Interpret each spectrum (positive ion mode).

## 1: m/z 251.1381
163.039 100 C9H7O3+ caffeoyl acylium
145.028 15
135.044 12 C8H7O2+
164.042 12
117.034 10 C8H5O+
234.112 5 C13H16NO3+ (NH3 lost)
Annotation: Likely Caffeoyl putrescin, NCCCCNC(=O)C=Cc1ccc(O)c(O)c1 (C13H18N2O3, [M+H]+). Class: Cinnamic acids and derivatives. RT = 1.0 min.
Possible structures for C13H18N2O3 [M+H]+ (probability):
- Caffeoyl putrescin, NCCCCNC(=O)C=Cc1ccc(O)c(O)c1: 87%
- something else: 13%

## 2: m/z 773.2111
303.049 100 C15H11O7+
304.051 20
465.103 11 C21H21O12+
305.054 5
466.098 4
Annotation: Tentatively CC1OC(OCC2OC(Oc3cc(O)c4c(=O)c(OC5OC(CO)C(O)C(O)C5O)c(-c5ccc(O)c(O)c5)oc4c3)C(O)C(O)C2O)C(O)C(O)C1O or a related isomer (C33H40O21, [M+H]+). Class: Flavonoids. RT = 2.2 min

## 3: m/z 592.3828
287.054 100 C15H11O6+
576.387 33
574.372 23 C33H52NO7+ (H2O lost)
577.390 10
288.057 10
575.374 7
253.194 5 C19H25+
592.383 4 C33H54NO8+ (precursor)
Annotation: Ion formula probably C33H54NO8+. Class: Steroids and steroid derivatives. RT = 3.0 min.
Possible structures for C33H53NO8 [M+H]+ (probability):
- Edpetiline, CC1CCC2N(C1)CC1C3CC4C(CC(=O)C5CC(OC6OC(CO)C(O)C(O)C6O)CCC54C)C3CCC1C2(C)O: 11%
- CC1CNC2C(C)C3C(CC4C5CC=C6CC(OC7OC(CO)C(O)C(O)C7O)CCC6(C)C5CCC43C)OC2(O)C1 (in silico): 10%
- something else: 79%

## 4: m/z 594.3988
576.388 100 C33H54NO7+ (H2O lost)
287.054 75 C15H11O6+
577.391 36
574.371 14
288.057 12
255.209 9 C19H27+
578.393 9
112.077 8 C6H10NO+
575.377 6
435.274 5 C25H39O6+
Annotation: Ion formula probably C33H56NO8+. RT = 3.0 min

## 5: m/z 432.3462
414.335 100 C27H44NO2+ (H2O lost)
415.337 29
273.220 24 C19H29O+
432.346 8 C27H46NO3+ (precursor)
416.340 6
255.209 5 C19H27+
274.223 5
Annotation: Tentatively CC1CNC2C(C)C3C(CC4C5CCC6CC(O)CCC6(C)C5CCC43C)OC2(O)C1 or a related isomer (C27H45NO3, [M+H]+). Class: Steroids and steroid derivatives. RT = 3.0 min.
Possible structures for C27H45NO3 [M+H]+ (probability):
- CC1CNC2C(C)C3C(CC4C5CCC6CC(O)CCC6(C)C5CCC43C)OC2(O)C1: 35%
- CC1CNC2(CC1O)OC1CC3C4CCC5CC(O)CCC5(C)C4CCC3(C)C1C2C: 6%
- Peimine, CC1CCC2N(C1)CC1C3CC4C(CC(O)C5CC(O)CCC54C)C3CCC1C2(C)O: 3%
- something else: 56%

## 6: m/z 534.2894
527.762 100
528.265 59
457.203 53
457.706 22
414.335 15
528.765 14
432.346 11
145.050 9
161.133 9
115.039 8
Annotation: Small ions: 161.133 C12H17+, 115.039 C5H7O3+. RT = 3.0 min

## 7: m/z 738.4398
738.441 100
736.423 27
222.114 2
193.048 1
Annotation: Composition C39H64NO12+; not identified further. A better scan would help confirm this. RT = 3.1 min

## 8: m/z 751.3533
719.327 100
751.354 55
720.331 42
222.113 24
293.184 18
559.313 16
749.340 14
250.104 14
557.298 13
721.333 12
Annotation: Losses from the precursor: CH4O to 719.327. RT = 3.1 min

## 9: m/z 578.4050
578.405 100 C33H56NO7+ (precursor)
255.210 14 C19H27+
560.394 7 C33H54NO6+ (H2O lost)
161.132 3 C12H17+
435.272 3 C25H39O6+
576.387 3
256.213 2
561.395 2
273.220 2 C19H29O+
114.092 2 C6H12NO+
Annotation: [M+H]+ of C33H55NO7; probably CC1CCC2(NC1)OC1CC3C4CCC5CC(OC6OC(CO)C(O)C(O)C6O)CCC5(C)C4CCC3(C)C1C2C or a near isomer. Class: Steroids and steroid derivatives. RT = 3.2 min.
Possible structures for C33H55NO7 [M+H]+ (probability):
- CC1CCC2(NC1)OC1CC3C4CCC5CC(OC6OC(CO)C(O)C(O)C6O)CCC5(C)C4CCC3(C)C1C2C: 71%
- something else: 29%

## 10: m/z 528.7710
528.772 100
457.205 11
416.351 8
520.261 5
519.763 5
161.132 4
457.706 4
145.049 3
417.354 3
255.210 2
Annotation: Unknown. RT = 3.2 min

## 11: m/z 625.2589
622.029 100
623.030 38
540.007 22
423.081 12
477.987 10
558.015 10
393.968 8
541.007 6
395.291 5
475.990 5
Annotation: Ion formula probably C36H37N2O8+. Much of the strong signal is not assigned to this ion. RT = 3.3 min

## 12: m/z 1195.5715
415.319 100 C27H43O3+
416.322 32
145.050 32 C6H9O4+
163.060 31 C6H11O5+
397.308 29 C27H41O2+
417.333 23 C27H45O3+
413.303 23 C27H41O3+
271.204 17 C19H27O+
181.123 15 C11H17O2+
577.364 15
Annotation: Tentatively CC(CCC1(O)OC2CC3C4CC=C5CC(OC6OC(CO)C(OC7OC(CO)C(O)C(OC8OCC(O)C(O)C8O)C7OC7OC(CO)C(O)C(O)C7O)C(O)C6O)CCC5(C)C4CCC3(C)C2C1C)COC1OC(CO)C(O)C(O)C1O or a related isomer (C56H92O28, [M+H-H2O]+). Class: Steroids and steroid derivatives. RT = 3.3 min

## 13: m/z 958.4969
898.479 100 C45H72NO17+ (C2H4O2 lost)
253.193 92 C19H25+
899.481 42
958.500 40 C47H76NO19+ (precursor)
145.050 38 C6H9O4+
163.060 34 C6H11O5+
149.096 33 C10H13O+
271.205 27 C19H27O+
127.040 18 C6H7O3+
365.283 16 C26H37O+
Annotation: Ion formula probably C47H76NO19+. RT = 3.4 min

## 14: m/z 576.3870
576.388 100 C33H54NO7+ (precursor)
253.194 11 C19H25+
558.378 7 C33H52NO6+ (H2O lost)
271.206 4 C19H27O+
157.102 4 C12H13+
433.258 3 C25H37O6+
574.373 3
559.381 2
254.198 2
126.130 2
Annotation: Tentatively 3beta-{O-glucopyranosyloxy}-22alphaN-spirosol-5-ene, CC1CCC2(NC1)OC1CC3C4CC=C5CC(OC6OC(CO)C(O)C(O)C6O)CCC5(C)C4CCC3(C)C1C2C or a related isomer (C33H53NO7, [M+H]+). Class: Steroids and steroid derivatives. RT = 3.4 min.
Possible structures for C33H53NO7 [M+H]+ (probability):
- 3beta-{O-glucopyranosyloxy}-22alphaN-spirosol-5-ene, CC1CCC2(NC1)OC1CC3C4CC=C5CC(OC6OC(CO)C(O)C(O)C6O)CCC5(C)C4CCC3(C)C1C2C: 54%
- something else: 46%

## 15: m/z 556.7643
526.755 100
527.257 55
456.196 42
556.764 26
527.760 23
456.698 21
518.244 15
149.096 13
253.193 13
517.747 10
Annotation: Losses from the precursor: CH2O to 526.755. RT = 3.4 min

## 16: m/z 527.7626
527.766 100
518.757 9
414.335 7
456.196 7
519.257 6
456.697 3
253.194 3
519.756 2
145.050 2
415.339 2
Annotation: Unassigned. RT = 3.4 min

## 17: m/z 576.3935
576.394 100 C33H54NO7+ (precursor)
558.380 45 C33H52NO6+ (H2O lost)
253.195 39 C19H25+
559.382 14
157.102 11 C12H13+
271.205 9 C19H27O+
254.198 9
114.093 6
147.118 5 C11H15+
126.129 4 C8H16N+
Annotation: Tentatively 3beta-{O-glucopyranosyloxy}-22alphaN-spirosol-5-ene, CC1CCC2(NC1)OC1CC3C4CC=C5CC(OC6OC(CO)C(O)C(O)C6O)CCC5(C)C4CCC3(C)C1C2C or a related isomer (C33H53NO7, [M+H]+). RT = 3.4 min.
Possible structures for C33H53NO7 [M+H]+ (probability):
- 3beta-{O-glucopyranosyloxy}-22alphaN-spirosol-5-ene, CC1CCC2(NC1)OC1CC3C4CC=C5CC(OC6OC(CO)C(O)C(O)C6O)CCC5(C)C4CCC3(C)C1C2C: 51%
- something else: 49%

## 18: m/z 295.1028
115.040 100 C5H7O3+
97.030 40
133.050 38 C5H9O4+
145.050 36 C6H9O4+
127.040 19
109.030 10
103.041 7
241.070 7 C11H13O6+ (3 H2O lost)
98.036 5
211.059 5 C10H11O5+ (CH8O4 lost)
Annotation: Ion C11H19O9+, likely [M+H]+ of C11H18O9; structure open. RT = 3.4 min.
Possible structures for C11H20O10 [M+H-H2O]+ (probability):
- Vicianose, OC1COC(OCC2OC(O)C(O)C(O)C2O)C(O)C1O: 12%
- something else: 88%

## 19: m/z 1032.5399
1032.539 100 C50H82NO21+ (precursor)
253.195 22 C19H25+
414.336 17 C27H44NO2+
396.325 10 C27H42NO+
145.050 8 C6H9O4+
576.389 7 C33H54NO7+
1014.526 6 C50H80NO20+ (H2O lost)
271.205 5 C19H27O+
1015.529 4
163.060 4 C6H11O5+
Annotation: [M+H]+ of C50H81NO21; probably Dehydrotomatine, CC1CCC2(NC1)OC1CC3C4CC=C5CC(OC6OC(CO)C(OC7OC(CO)C(O)C(OC8OCC(O)C(O)C8O)C7OC7OC(CO)C(O)C(O)C7O)C(O)C6O)CCC5(C)C4CCC3(C)C1C2C or a near isomer. Class: Steroids and steroid derivatives. RT = 3.4 min.
Possible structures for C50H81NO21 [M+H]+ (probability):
- Dehydrotomatine, CC1CCC2(NC1)OC1CC3C4CC=C5CC(OC6OC(CO)C(OC7OC(CO)C(O)C(OC8OCC(O)C(O)C8O)C7OC7OC(CO)C(O)C(O)C7O)C(O)C6O)CCC5(C)C4CCC3(C)C1C2C: 44%
- something else: 56%

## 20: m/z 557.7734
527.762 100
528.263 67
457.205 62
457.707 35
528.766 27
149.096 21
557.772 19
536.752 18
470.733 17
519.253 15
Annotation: Losses from the precursor: CH2O to 527.762. RT = 3.4 min

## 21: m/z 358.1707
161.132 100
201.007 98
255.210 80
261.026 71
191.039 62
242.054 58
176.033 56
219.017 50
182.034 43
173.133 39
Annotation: Small ions: 173.133 C13H17+, 161.132 C12H17+. RT = 3.5 min

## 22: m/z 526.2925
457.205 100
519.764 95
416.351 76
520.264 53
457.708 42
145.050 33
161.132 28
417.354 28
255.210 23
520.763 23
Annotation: No annotation. RT = 3.6 min

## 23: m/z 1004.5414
1004.541 100 C49H82NO20+ (precursor)
255.209 14 C19H27+
398.339 12 C27H44NO+
416.354 11 C27H46NO2+
145.052 9
273.224 9
115.040 8 C5H7O3+
986.540 7
987.525 7
97.031 6
Annotation: Ion C49H82NO20+, likely [M+H]+ of C49H81NO20; structure open. RT = 3.6 min.
Possible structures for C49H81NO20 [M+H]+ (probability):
- CC1CCC2(NC1)OC1CC3C4CCC5CC(OC6OC(CO)C(OC7OC(CO)C(O)C(OC8OCC(O)C(O)C8O)C7OC7OCC(O)C(O)C7O)C(O)C6O)CCC5(C)C4CCC3(C)C1C2C (in silico): 12%
- something else: 88%

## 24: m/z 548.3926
548.393 100 C32H54NO6+ (precursor)
255.211 14 C19H27+
405.258 13
416.354 13 C27H46NO2+
530.380 9 C32H52NO5+ (H2O lost)
115.040 7 C5H7O3+
161.132 6 C12H17+
Annotation: Ion C32H54NO6+, likely [M+H]+ of C32H53NO6; structure open. Class: Steroids and steroid derivatives. RT = 3.6 min.
Possible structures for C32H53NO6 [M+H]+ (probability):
- CC1CCC2(NC1)OC1CC3C4CCC5CC(OC6OCC(O)C(O)C6O)CCC5(C)C4CCC3(C)C1C2C (in silico): 18%
- something else: 82%

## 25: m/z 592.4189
592.419 100 C34H58NO7+ (precursor)
574.407 15 C34H56NO6+ (H2O lost)
255.209 7 C19H27+
287.054 6
590.409 5
575.409 4
Annotation: Ion formula probably C34H58NO7+. RT = 3.6 min.
Possible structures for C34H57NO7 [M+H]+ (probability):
- CC1CCC2(OC3CC4C5CCC6CC(OC7OC(CO)C(O)C(O)C7O)CCC6(C)C5CCC4(C)C3C2C)N(C)C1 (in silico): 12%
- something else: 88%

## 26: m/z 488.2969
488.297 100 C26H43NNaO6+ (precursor)
413.273 6
470.284 6 C26H41NNaO5+ (H2O lost)
412.281 5 C24H39NNaO3+ (C2H4O3 lost)
337.252 3
430.296 2
471.298 2
319.240 2
486.252 2
338.251 2 C16H36NO6+
Annotation: [M+Na]+ of C26H43NO6; best candidate, uncertain: glycocholic acid, CC(CCC(=O)NCC(=O)O)C1CCC2C3C(O)CC4CC(O)CCC4(C)C3CC(O)C12C. Class: Steroids and steroid derivatives. RT = 4.1 min.
Possible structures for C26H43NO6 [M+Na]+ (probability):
- glycocholic acid, CC(CCC(=O)NCC(=O)O)C1CCC2C3C(O)CC4CC(O)CCC4(C)C3CC(O)C12C: 61%
- CC(CCC(=O)NCC(=O)O)C1CCC2C3(O)CCC4CC(O)CCC4(C)C3CC(O)C12C: 4%
- something else: 35%

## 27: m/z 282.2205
282.221 100 C20H28N+ (precursor)
134.097 31 C9H12N+
211.134 9
135.100 5
130.125 3
164.926 3
Annotation: [M+H]+ of C20H27N; best candidate, uncertain: DBDPA, CC(C)(C)c1ccc(Nc2ccc(C(C)(C)C)cc2)cc1. RT = 7.6 min.
Possible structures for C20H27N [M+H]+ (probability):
- DBDPA, CC(C)(C)c1ccc(Nc2ccc(C(C)(C)C)cc2)cc1: 65%
- N-phenyl-4-(2,4,4-trimethylpentan-2-yl)aniline, CC(C)(C)CC(C)(C)c1ccc(Nc2ccccc2)cc1: 3%
- something else: 32%

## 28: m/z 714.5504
262.252 100 C18H32N+
263.256 22
516.474 15
280.263 13 C18H34NO+
250.253 10 C17H32N+
245.227 9 C18H29+
535.493 9
534.481 8
233.224 7
135.117 6 C10H15+
Annotation: Tentatively the lipid HexCer 34:2;O3 (C40H75NO9, [M+H]+). RT = 8.8 min

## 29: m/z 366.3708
284.294 100 C18H38NO+ (C6H10 lost)
366.372 65 C24H48NO+ (precursor)
285.299 21
Annotation: Tentatively N-cyclohexyloctadecanamide, CCCCCCCCCCCCCCCCCC(=O)NC1CCCCC1 or a related isomer (C24H47NO, [M+H]+). RT = 8.9 min.
Possible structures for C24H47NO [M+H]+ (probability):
- N-cyclohexyloctadecanamide, CCCCCCCCCCCCCCCCCC(=O)NC1CCCCC1: 66%
- something else: 34%

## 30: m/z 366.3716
284.293 100 C18H38NO+ (C6H10 lost)
366.371 50 C24H48NO+ (precursor)
285.297 12
Annotation: [M+H]+ of C24H47NO; probably N-cyclohexyloctadecanamide, CCCCCCCCCCCCCCCCCC(=O)NC1CCCCC1 or a near isomer. RT = 8.9 min.
Possible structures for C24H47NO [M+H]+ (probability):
- N-cyclohexyloctadecanamide, CCCCCCCCCCCCCCCCCC(=O)NC1CCCCC1: 78%
- something else: 22%

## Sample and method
Species: Solanum lycopersicum
Mass spectrometer: maXis
Study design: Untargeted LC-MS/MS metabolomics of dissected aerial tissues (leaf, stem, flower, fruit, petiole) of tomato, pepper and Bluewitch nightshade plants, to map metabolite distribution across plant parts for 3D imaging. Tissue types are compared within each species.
This injection: method: maXis QTOF, C18, positive mode; material: petiole
Data set: 3D Nightshade MaXis
Tags: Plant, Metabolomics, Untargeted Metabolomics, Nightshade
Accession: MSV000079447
